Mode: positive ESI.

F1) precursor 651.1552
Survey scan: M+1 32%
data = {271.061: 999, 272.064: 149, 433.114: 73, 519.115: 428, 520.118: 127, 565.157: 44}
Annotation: Ion formula probably C29H31O17+. Confidence 0.57. RT = 50.9 min Collision energy 35.
Possible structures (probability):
Malonylapiin, O=C(O)CC(=O)OCC1OC(Oc2cc(O)c3c(=O)cc(-c4ccc(O)cc4)oc3c2)C(OC2OCC(O)(CO)C2O)C(O)C1O as [M+H]+: 0.11
O=C(O)CC(=O)OCC1OC(Oc2cc3c(O)cc(O)cc3[o+]c2-c2ccc(O)cc2)C(OC2OCC(O)C(O)C2O)C(O)C1O as [M]+: 0.03
none of these: 0.86
Peak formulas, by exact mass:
m/z 271.061 C15H11O5+
m/z 433.114 C21H21O10+
m/z 519.115 C24H23O13+ (loss of C5H8O4)
m/z 565.157 C26H29O14+ (loss of C3H2O3)

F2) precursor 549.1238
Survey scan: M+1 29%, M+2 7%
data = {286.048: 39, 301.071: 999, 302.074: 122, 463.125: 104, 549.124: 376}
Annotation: [M+H]+ of C25H24O14; a weak lead is Luteolin 4'-methyl ether 7-(6''-malonylglucoside), COc1ccc(-c2cc(=O)c3c(O)cc(OC4OC(COC(=O)CC(=O)O)C(O)C(O)C4O)cc3o2)cc1O or something close to it. Class: Flavonoids. Confidence 0.52. RT = 51.2 min Collision energy 35.
Possible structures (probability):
Luteolin 4'-methyl ether 7-(6''-malonylglucoside), COc1ccc(-c2cc(=O)c3c(O)cc(OC4OC(COC(=O)CC(=O)O)C(O)C(O)C4O)cc3o2)cc1O as [M+H]+: 0.08
Chrysoeriol 7-O-(6''-malonyl-glucoside), COc1cc(-c2cc(=O)c3c(O)cc(OC4OC(COC(=O)CC(=O)O)C(O)C(O)C4O)cc3o2)ccc1O as [M+H]+: 0.06
Peonidin 3-(6''-malonyl-glucoside), COc1cc(-c2[o+]c3cc(O)cc(O)c3cc2OC2OC(COC(=O)CC(=O)O)C(O)C(O)C2O)ccc1O as [M]+: 0.05
none of these: 0.81
Peak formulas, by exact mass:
m/z 301.071 C16H13O6+
m/z 463.125 C22H23O11+ (loss of C3H2O3)
m/z 549.124 C25H25O14+ precursor

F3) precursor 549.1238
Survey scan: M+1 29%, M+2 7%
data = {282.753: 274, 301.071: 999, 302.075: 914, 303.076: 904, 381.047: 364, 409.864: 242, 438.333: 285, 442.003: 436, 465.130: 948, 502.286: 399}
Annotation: Ion formula probably C25H25O14+. Much of the strong signal is not assigned to this ion. RT = 51.3 min Collision energy 35.

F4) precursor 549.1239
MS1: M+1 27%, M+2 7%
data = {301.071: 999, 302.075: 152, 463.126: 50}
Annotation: [M+H]+ of C25H24O14; a weak lead is Luteolin 4'-methyl ether 7-(6''-malonylglucoside), COc1ccc(-c2cc(=O)c3c(O)cc(OC4OC(COC(=O)CC(=O)O)C(O)C(O)C4O)cc3o2)cc1O or something close to it. Class: Flavonoids. Confidence 0.52. RT = 52.1 min Collision energy 35.
Possible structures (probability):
Luteolin 4'-methyl ether 7-(6''-malonylglucoside), COc1ccc(-c2cc(=O)c3c(O)cc(OC4OC(COC(=O)CC(=O)O)C(O)C(O)C4O)cc3o2)cc1O as [M+H]+: 0.09
Chrysoeriol 7-O-(6''-malonyl-glucoside), COc1cc(-c2cc(=O)c3c(O)cc(OC4OC(COC(=O)CC(=O)O)C(O)C(O)C4O)cc3o2)ccc1O as [M+H]+: 0.06
Peonidin 3-(6''-malonyl-glucoside), COc1cc(-c2[o+]c3cc(O)cc(O)c3cc2OC2OC(COC(=O)CC(=O)O)C(O)C(O)C2O)ccc1O as [M]+: 0.05
none of these: 0.80
Peak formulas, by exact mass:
m/z 301.071 C16H13O6+

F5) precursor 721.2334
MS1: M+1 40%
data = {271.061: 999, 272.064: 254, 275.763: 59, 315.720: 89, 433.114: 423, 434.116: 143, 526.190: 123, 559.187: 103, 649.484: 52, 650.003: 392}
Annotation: Ion formula probably C34H41O17+. Confidence 0.58. RT = 52.8 min Collision energy 35.
Peak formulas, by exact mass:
m/z 271.061 C15H11O5+
m/z 433.114 C21H21O10+
m/z 526.190 C21H34O15+•

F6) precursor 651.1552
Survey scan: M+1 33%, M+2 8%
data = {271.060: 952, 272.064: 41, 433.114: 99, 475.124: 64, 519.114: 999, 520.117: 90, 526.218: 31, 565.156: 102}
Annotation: C29H31O17+; most likely C29H30O17 as [M+H]+. No structure assigned. Confidence 0.73. RT = 53.4 min Collision energy 35.
Peak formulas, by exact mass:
m/z 271.060 C15H11O5+
m/z 433.114 C21H21O10+
m/z 475.124 C23H23O11+ (loss of C6H8O6)
m/z 519.114 C24H23O13+ (loss of C5H8O4)
m/z 565.156 C26H29O14+ (loss of C3H2O3)

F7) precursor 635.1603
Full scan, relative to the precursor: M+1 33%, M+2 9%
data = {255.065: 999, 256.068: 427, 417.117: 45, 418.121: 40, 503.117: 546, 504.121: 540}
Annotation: C29H31O16+; most likely C29H30O16 as [M+H]+. No structure assigned. Confidence 0.80. RT = 53.7 min Collision energy 35.
Peak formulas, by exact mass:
m/z 255.065 C15H11O4+
m/z 417.117 C21H21O9+
m/z 503.117 C24H23O12+ (loss of C5H8O4)

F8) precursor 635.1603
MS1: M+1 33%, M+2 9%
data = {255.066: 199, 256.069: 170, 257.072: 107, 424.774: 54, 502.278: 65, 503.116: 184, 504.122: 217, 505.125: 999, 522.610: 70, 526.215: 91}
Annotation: The ion is C29H31O16+. A better scan would help confirm this. Much of the strong signal is not assigned to this ion. RT = 53.9 min Collision energy 35.

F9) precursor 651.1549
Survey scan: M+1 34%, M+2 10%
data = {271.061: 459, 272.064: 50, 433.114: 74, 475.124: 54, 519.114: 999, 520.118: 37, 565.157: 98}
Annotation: C29H31O17+; most likely C29H30O17 as [M+H]+. No structure assigned. Confidence 0.73. RT = 54.9 min Collision energy 35.
Peak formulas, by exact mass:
m/z 271.061 C15H11O5+
m/z 433.114 C21H21O10+
m/z 475.124 C23H23O11+ (loss of C6H8O6)
m/z 519.114 C24H23O13+ (loss of C5H8O4)
m/z 565.157 C26H29O14+ (loss of C3H2O3)

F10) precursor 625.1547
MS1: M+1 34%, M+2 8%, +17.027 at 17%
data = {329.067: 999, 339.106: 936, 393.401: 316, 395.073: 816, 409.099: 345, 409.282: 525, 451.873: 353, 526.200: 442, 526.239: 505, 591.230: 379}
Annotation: Ion formula probably C31H29O14+. Much of the strong signal is not assigned to this ion. RT = 55.0 min Collision energy 35.

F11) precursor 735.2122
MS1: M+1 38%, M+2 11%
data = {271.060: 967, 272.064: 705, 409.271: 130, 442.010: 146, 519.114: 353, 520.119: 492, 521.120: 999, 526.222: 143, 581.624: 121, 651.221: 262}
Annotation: Ion formula probably C34H39O18+. RT = 59.0 min Collision energy 35.

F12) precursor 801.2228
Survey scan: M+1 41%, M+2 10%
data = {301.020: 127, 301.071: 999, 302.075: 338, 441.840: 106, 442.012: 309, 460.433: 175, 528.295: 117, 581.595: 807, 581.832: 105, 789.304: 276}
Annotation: Ion formula probably C38H41O19+. Much of the strong signal is not assigned to this ion. RT = 59.6 min Collision energy 35.

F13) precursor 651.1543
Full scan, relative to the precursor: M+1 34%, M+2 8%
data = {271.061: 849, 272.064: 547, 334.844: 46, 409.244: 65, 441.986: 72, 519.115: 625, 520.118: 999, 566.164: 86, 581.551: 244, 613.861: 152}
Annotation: The ion is C29H31O17+. A better scan would help confirm this. RT = 60.9 min Collision energy 35.

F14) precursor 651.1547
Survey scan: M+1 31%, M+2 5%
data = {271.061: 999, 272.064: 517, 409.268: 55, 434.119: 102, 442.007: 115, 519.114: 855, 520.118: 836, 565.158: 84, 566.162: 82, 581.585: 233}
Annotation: The ion is C29H31O17+. A better scan would help confirm this. Confidence 0.98. RT = 61.7 min Collision energy 35.
Peak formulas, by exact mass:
m/z 271.061 C15H11O5+
m/z 519.114 C24H23O13+ (loss of C5H8O4)

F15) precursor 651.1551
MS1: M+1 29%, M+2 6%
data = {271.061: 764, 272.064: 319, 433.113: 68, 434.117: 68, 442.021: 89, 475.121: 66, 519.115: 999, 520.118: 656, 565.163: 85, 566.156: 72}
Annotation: The ion is C29H31O17+. A better scan would help confirm this. Confidence 0.98. RT = 66.2 min Collision energy 35.
Peak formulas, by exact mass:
m/z 271.061 C15H11O5+
m/z 433.113 C21H21O10+
m/z 519.115 C24H23O13+ (loss of C5H8O4)

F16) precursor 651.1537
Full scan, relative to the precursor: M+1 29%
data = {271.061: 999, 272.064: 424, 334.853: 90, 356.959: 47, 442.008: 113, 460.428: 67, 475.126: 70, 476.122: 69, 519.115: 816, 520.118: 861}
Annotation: The ion is C29H31O17+. A better scan would help confirm this. Confidence 0.98. RT = 67.1 min Collision energy 35.
Peak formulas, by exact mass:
m/z 271.061 C15H11O5+
m/z 519.115 C24H23O13+ (loss of C5H8O4)

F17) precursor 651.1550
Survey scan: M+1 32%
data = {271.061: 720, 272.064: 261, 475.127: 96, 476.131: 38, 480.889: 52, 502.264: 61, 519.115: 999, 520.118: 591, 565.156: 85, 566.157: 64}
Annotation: The ion is C29H31O17+. A better scan would help confirm this. Confidence 0.98. RT = 69.9 min Collision energy 35.
Peak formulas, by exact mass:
m/z 271.061 C15H11O5+
m/z 519.115 C24H23O13+ (loss of C5H8O4)
m/z 565.156 C26H29O14+ (loss of C3H2O3)

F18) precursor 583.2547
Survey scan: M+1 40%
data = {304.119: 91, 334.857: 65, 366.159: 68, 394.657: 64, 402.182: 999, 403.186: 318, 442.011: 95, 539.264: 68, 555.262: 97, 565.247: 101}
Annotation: Ion formula probably C33H35N4O6+. Confidence 0.81. RT = 71.7 min Collision energy 35.
Peak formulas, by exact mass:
m/z 304.119 C16H18NO5+
m/z 366.159 C24H20N3O+
m/z 402.182 C24H24N3O3+ (loss of C9H11NO3)
m/z 539.264 C32H35N4O4+ (loss of CO2)
m/z 555.262 C32H35N4O5+ (loss of CO)
m/z 565.247 C33H33N4O5+ (loss of H2O)

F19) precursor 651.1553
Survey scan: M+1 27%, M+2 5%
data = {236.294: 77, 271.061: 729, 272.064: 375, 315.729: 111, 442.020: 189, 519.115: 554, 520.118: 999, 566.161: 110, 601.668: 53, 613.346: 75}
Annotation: The ion is C29H31O17+. A better scan would help confirm this. RT = 71.7 min Collision energy 35.

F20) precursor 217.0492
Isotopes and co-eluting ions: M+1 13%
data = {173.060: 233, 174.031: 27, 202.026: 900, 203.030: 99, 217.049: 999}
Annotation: [M+H]+ of C12H8O4; a weak lead is Isobergaptene, COc1cc2occc2c2oc(=O)ccc12 or something close to it. Confidence 0.66. RT = 71.9 min Collision energy 35.
Possible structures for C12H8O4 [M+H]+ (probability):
Bergapten, COc1c2ccoc2cc2oc(=O)ccc12: 0.30
2-methoxyfuro[3,2-g]chromen-5-one, COc1cc2cc3c(=O)ccoc3cc2o1: 0.06
4-methoxyfuro[2,3-f]chromen-7-one, COc1cc2oc(=O)ccc2c2occc12: 0.04
Isobergaptene, COc1cc2occc2c2oc(=O)ccc12: 0.03
2-methoxyfuro[3,2-g]chromen-7-one, COc1cc2cc3ccc(=O)oc3cc2o1: 0.03
none of these: 0.54
Peak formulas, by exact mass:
m/z 173.060 C11H9O2+ (loss of CO2)
m/z 202.026 C11H6O4+•
m/z 217.049 C12H9O4+ precursor

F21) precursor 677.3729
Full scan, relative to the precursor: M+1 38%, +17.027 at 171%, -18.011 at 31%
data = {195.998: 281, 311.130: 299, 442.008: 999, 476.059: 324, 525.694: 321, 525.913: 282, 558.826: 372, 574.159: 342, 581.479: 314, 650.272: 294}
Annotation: Ion formula probably C33H57O14+. This ion alone may not settle the call. Much of the strong signal is not assigned to this ion. RT = 72.3 min Collision energy 35.

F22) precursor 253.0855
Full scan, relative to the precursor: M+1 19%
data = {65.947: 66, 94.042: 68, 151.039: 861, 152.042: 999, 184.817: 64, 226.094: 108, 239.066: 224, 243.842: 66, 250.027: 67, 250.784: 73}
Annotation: The ion is C16H13O3+. A better scan would help confirm this. Much of the strong signal is not assigned to this ion. RT = 73.7 min Collision energy 35.

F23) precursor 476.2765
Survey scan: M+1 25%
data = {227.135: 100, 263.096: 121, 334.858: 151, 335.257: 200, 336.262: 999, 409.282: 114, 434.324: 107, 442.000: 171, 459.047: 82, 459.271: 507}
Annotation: Ion formula probably C23H43NO7P+. RT = 75.2 min Collision energy 35.

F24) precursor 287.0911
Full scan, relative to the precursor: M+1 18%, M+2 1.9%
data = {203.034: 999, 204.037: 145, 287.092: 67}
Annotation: [M+H]+ of C16H14O5; a weak lead is Pabulenol, C=C(C)C(O)COc1c2ccoc2cc2oc(=O)ccc12 or something close to it. Confidence 0.61. RT = 75.6 min Collision energy 35.
Possible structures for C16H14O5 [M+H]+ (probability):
Oxypeucedanin, CC1(C)OC1COc1c2ccoc2cc2oc(=O)ccc12: 0.30
Pabulenol, C=C(C)C(O)COc1c2ccoc2cc2oc(=O)ccc12: 0.23
none of these: 0.47
Peak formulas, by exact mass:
m/z 203.034 C11H7O4+ (loss of C5H8O)
m/z 287.092 C16H15O5+ precursor

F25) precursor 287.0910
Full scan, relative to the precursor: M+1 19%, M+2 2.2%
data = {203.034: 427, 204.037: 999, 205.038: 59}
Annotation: The ion is C16H15O5+. A better scan would help confirm this. Much of the strong signal is not assigned to this ion. RT = 75.8 min Collision energy 35.

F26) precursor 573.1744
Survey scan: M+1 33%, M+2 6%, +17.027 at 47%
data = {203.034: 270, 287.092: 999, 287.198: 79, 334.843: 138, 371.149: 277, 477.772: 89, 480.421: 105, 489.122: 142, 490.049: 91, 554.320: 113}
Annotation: Ion formula probably C32H29O10+. This ion alone may not settle the call. Confidence 0.61. RT = 75.9 min Collision energy 35.
Peak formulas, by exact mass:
m/z 203.034 C11H7O4+
m/z 287.092 C16H15O5+
m/z 371.149 C21H23O6+

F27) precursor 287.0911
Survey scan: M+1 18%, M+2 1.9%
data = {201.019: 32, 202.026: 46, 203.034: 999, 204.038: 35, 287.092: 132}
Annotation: [M+H]+ of C16H14O5; a weak lead is Pabulenol, C=C(C)C(O)COc1c2ccoc2cc2oc(=O)ccc12 or something close to it. Class: Coumarins and derivatives. Confidence 0.61. RT = 76.4 min Collision energy 35.
Possible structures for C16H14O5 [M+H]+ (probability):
Oxypeucedanin, CC1(C)OC1COc1c2ccoc2cc2oc(=O)ccc12: 0.30
Pabulenol, C=C(C)C(O)COc1c2ccoc2cc2oc(=O)ccc12: 0.23
none of these: 0.47
Peak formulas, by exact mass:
m/z 203.034 C11H7O4+ (loss of C5H8O)
m/z 287.092 C16H15O5+ precursor

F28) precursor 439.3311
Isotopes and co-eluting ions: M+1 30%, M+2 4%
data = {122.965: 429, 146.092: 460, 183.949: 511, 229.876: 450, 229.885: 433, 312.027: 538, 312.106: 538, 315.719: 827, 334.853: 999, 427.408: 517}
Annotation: Ion formula probably C28H43N2O2+. This ion alone may not settle the call. Much of the strong signal is not assigned to this ion. RT = 76.5 min Collision energy 35.

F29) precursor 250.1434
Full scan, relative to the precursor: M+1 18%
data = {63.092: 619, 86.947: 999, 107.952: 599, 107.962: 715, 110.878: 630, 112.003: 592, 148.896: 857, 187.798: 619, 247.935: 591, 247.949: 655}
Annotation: The ion is C14H20NO3+. This ion alone may not settle the call. Much of the strong signal is not assigned to this ion. RT = 78.1 min Collision energy 35.

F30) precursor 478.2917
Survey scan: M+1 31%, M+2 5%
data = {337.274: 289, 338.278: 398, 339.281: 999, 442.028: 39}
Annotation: The ion is C23H45NO7P+. Class: Glycerophospholipids. A better scan would help confirm this. Confidence 0.97. RT = 78.4 min Collision energy 35.
Peak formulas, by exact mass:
m/z 337.274 C21H37O3+ (loss of C2H8NO4P)

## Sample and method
Listed for the study as a whole: Petroselinum crispum, blank sample
Mass spectrometer: LTQ-FT (Thermo Fisher Scientific)
Sample: tissue: shoot; cultivar: Paramount; treatment: greenhouse grown; organism: Petroselinum crispum
Data set: LC-MS analysis of parsley
Accession: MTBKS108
